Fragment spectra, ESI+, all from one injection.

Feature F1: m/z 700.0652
81.8732 (55)
136.0616 (999) = C5H6N5+
169.0285 (63)
178.9235 (52)
203.1368 (66)
275.7200 (60)
348.0679 (170)
428.0334 (137)
459.8043 (65)
Best ion formula, uncertain: C17H29N5O19P3+. Retention time: 210 s.

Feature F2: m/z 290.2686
56.0497 (97) = C3H6N+
57.0701 (55) = C4H9+
58.0652 (41) = C3H8N+
60.0445 (13) = C2H6NO+
71.0857 (24) = C5H11+
74.0599 (66) = C3H8NO+
81.1082 (7)
85.1010 (15) = C6H13+
86.0600 (10)
88.0756 (278) = C4H10NO+
91.0623 (18)
118.0861 (43) = C5H12NO2+ (C11H24O lost)
122.0808 (61) = C4H12NO3+ (C12H24 lost)
135.1696 (7)
164.8656 (7)
167.8036 (7)
169.9321 (7)
222.1519 (7)
242.2475 (310) = C15H32NO+ (CH4O2 lost)
249.0041 (9)
257.0128 (9)
290.2685 (999) = precursor
Ion C16H36NO3+, likely [M+H]+ of C16H35NO3; structure open. Class: Organonitrogen compounds. Retention time: 405 s.
Possible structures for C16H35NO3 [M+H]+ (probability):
- N,N-bis(2-hydroxyethyl)dodecan-1-amine oxide, CCCCCCCCCCCC[N+]([O-])(CCO)CCO 0.49
- something else 0.51

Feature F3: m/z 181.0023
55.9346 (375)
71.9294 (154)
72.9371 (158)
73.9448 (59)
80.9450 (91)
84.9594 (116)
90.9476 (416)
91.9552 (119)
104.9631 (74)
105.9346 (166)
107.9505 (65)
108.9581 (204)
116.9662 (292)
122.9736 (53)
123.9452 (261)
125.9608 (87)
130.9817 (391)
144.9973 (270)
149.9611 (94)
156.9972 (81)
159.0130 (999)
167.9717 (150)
Likely inorganic or metal-containing ion. Retention time: 320 s.

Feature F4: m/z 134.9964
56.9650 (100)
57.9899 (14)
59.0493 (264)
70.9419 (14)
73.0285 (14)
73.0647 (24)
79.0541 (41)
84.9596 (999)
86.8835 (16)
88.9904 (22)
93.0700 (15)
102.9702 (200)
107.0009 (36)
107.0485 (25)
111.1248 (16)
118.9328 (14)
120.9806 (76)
Likely calcium adduct ion: CaC2H7O4+. Retention time: 319 s.

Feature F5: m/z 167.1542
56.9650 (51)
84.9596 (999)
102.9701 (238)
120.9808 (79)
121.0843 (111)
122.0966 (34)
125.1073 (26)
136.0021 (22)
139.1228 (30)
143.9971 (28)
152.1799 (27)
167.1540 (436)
Best ion formula, uncertain: C10H19N2+. This spectrum alone may not be enough to confirm it. Some main peaks are unassigned, so the spectrum may be mixed. Retention time: 420 s.

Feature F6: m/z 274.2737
57.0700 (100) = C4H9+
64.9759 (39)
70.0650 (65) = C4H8N+
88.0755 (80) = C4H10NO+ (C12H26O lost)
157.8691 (52)
212.2370 (281) = C14H30N+ (C2H6O2 lost)
220.8609 (53)
243.9456 (52)
274.2736 (999) = precursor
[M+H]+ of C16H35NO2; a weak lead is Lauryldiethanolamine, CCCCCCCCCCCCN(CCO)CCO or something close to it. Retention time: 407 s.
Possible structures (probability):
- Lauryldiethanolamine, CCCCCCCCCCCCN(CCO)CCO as [M+H]+ 0.61
- Palmitic acid, CCCCCCCCCCCCCCCC(=O)O as [M+NH4]+ 0.08
- something else 0.31

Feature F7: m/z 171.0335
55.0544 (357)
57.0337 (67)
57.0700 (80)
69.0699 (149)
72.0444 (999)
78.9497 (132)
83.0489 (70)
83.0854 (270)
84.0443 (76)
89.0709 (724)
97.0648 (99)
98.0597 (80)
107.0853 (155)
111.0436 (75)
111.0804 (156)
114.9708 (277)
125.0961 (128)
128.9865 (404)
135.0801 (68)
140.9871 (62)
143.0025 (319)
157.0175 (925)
Likely calcium adduct ion: CaC6H11O3+. Retention time: 303 s.

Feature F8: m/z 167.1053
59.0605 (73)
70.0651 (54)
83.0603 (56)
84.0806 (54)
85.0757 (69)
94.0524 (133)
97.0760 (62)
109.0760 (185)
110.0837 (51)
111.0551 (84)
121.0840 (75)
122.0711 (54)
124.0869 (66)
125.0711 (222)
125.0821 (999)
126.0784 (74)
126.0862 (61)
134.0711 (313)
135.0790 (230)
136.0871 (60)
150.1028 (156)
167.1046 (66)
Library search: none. Formula: undetermined. Precursor loses CH4O to 135.0790. Small ions: 150.1028 C8H12N3+, 136.0871 C7H10N3+, 125.0821 C5H9N4+, 125.0711 C6H9N2O+, 124.0869 C6H10N3+, 122.0711 C6H8N3+, 111.0551 C5H7N2O+, 109.0760 C6H9N2+, 97.0760 C5H9N2+, 59.0605 C2H7N2+. Retention time: 587 s.

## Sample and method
Instrument: Q Exactive
Study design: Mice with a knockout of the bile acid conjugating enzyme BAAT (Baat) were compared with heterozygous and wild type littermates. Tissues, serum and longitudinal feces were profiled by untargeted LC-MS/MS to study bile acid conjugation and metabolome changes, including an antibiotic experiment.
Run type: blank
Data set: BAAT knockout mouse metabolome
